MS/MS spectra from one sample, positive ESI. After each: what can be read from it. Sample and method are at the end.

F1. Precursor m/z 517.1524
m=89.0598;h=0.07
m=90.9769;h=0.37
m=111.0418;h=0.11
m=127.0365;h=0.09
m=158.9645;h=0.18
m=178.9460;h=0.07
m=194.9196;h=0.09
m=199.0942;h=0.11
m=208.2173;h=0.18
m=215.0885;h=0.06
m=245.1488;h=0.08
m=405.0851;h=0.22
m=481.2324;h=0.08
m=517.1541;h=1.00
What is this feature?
By mass alone: 89.0598 C4H9O2+. Commonly read as 89.0598 (polyethylene glycol unit), though other structures fit. Elutes at 1226 s.

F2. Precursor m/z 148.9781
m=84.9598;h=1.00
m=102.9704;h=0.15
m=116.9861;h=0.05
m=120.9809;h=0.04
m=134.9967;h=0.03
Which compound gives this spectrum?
Probably not a sample metabolite as such: iron adduct ion, FeC2H7NO3+. Estimated probability 0.96. Elutes at 1500 s.

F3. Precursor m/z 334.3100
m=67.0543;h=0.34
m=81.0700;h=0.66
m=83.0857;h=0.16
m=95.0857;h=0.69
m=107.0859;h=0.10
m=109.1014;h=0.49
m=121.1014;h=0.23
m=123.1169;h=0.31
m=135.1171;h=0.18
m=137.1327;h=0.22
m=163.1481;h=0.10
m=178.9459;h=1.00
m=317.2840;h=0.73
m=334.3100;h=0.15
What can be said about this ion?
The ion is C22H40NO+. Estimated probability 1.00. Elutes at 1321 s.
Assigned peaks: 67.0543 C5H7+; 81.0700 C6H9+; 83.0857 C6H11+; 95.0857 C7H11+; 107.0859 C8H11+; 109.1014 C8H13+; 121.1014 C9H13+; 123.1169 C9H15+; 135.1171 C10H15+; 137.1327 C10H17+; 163.1481 C12H19+; 317.2840 C22H37O+ loss of NH3; 334.3100 C22H40NO+ precursor

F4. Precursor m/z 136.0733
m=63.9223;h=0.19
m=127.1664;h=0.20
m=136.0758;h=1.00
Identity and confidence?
Ion formula probably C6H11NNaO+. This ion alone may not settle the call. Elutes at 1218 s.

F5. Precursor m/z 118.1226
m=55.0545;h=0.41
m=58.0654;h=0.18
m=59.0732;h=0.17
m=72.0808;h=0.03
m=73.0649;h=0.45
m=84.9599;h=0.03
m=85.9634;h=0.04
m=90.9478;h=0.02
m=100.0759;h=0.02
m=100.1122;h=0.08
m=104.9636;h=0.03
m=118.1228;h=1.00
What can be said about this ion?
Likely formula C6H15NO ([M+H]+, ion C6H16NO+). Estimated probability 0.89. Elutes at 1519 s.
Assigned peaks: 55.0545 C4H7+ loss of C2H9NO; 58.0654 C3H8N+ loss of C3H8O; 72.0808 C4H10N+ loss of C2H6O; 73.0649 C4H9O+ loss of C2H7N; 100.1122 C6H14N+ loss of H2O; 118.1228 C6H16NO+ precursor
Possible structures for C6H15NO [M+H]+ (probability): 2-(Dimethylamino)-2-methylpropan-1-ol, CN(C)C(C)(C)CO: 0.08; 4-(dimethylamino)butan-1-ol, CN(C)CCCCO: 0.08; not listed: 0.84

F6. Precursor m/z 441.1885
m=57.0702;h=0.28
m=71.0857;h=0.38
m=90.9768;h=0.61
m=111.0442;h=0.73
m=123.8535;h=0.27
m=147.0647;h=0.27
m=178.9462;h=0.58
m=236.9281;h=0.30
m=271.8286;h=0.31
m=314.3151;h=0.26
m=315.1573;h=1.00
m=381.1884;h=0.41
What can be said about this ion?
Ion formula probably C23H30NaO7+. Elutes at 1300 s.

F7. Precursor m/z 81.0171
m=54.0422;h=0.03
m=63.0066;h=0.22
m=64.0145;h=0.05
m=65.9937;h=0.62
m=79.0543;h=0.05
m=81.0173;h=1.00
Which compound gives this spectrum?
Precursor loses H2O to 63.0066. Elutes at 1522 s.

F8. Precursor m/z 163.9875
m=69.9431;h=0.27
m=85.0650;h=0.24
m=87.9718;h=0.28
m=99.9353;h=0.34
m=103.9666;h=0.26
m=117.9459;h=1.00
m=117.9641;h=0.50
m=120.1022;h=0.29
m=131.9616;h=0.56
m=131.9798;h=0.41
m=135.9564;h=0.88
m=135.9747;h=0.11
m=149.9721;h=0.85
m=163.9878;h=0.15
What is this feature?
Reads as inorganic or metal-containing ion. Estimated probability 0.80. Elutes at 1259 s.

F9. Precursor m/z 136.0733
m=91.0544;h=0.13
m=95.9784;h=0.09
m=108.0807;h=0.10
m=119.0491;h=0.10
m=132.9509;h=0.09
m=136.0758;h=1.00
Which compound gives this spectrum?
Ion formula probably C6H11NNaO+. This ion alone may not settle the call. Elutes at 1194 s.

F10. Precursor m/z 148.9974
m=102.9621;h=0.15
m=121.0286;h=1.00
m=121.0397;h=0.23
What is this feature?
Ion formula probably C2H7NaO4P+. Elutes at 1425 s.

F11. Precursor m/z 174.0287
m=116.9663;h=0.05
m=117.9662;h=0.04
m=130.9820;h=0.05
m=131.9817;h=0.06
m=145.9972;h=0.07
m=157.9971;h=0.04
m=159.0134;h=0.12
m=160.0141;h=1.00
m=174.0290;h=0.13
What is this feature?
Candidate ion formulas, none certain: C4H10NNaO3P+ 0.09. Elutes at 1535 s.

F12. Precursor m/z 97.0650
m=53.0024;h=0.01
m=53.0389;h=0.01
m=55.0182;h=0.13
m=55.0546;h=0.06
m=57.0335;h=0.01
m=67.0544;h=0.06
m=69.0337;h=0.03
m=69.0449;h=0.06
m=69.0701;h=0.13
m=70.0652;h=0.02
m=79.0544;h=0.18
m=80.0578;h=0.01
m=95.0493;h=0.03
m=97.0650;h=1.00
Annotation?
Precursor loses H2O to 79.0544, CO to 69.0701, CH2O to 67.0544, C3H6 to 55.0182. By mass alone: 79.0544 C6H7+, 69.0701 C5H9+, 69.0449 C3H5N2+, 67.0544 C5H7+, 55.0546 C4H7+, 55.0182 C3H3O+. Elutes at 1617 s.

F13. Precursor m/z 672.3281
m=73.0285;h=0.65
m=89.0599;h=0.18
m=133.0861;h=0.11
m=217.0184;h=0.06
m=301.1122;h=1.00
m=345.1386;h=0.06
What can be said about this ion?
By mass alone: 89.0599 C4H9O2+, 73.0285 C3H5O2+. Commonly read as 89.0599 (polyethylene glycol unit), though other structures fit. Candidate ion formulas, none certain: C32H50NO14+ 0.12. Elutes at 1221 s.

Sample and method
Mass spectrometer: Q Exactive HF
Study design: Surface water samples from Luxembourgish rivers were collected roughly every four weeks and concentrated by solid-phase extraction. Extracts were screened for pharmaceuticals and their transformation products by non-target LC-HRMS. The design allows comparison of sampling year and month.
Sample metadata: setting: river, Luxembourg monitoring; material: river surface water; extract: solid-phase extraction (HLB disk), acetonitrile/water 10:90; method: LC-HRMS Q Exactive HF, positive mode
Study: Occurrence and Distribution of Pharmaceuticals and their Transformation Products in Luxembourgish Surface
